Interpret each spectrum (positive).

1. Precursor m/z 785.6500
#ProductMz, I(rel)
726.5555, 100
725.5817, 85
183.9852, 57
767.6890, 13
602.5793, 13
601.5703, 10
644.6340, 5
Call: Best ion formula, uncertain: C45H90N2O6P+. A better scan would help confirm this. Much of the strong signal is not assigned to this ion. RT 3553 s.

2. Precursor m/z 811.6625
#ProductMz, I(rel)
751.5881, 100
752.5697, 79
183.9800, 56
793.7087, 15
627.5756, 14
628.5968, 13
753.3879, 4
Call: Best ion formula, uncertain: C47H92N2O6P+. Another ion of the same compound would help confirm this. RT 3549 s.

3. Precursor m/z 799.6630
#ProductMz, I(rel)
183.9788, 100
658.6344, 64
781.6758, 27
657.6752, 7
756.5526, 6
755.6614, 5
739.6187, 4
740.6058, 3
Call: Best ion formula, uncertain: C46H92N2O6P+. A better scan would help confirm this. Confidence 0.74. RT 3551 s.

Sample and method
Sample origin: Mus musculus
MS platform: LTQ Orbitrap Velos
This injection: method: lipidomics LC-MS/MS positive mode, LTQ Orbitrap Velos; time: 1 days; treatment: mock infection (PBS); material: lung
Study: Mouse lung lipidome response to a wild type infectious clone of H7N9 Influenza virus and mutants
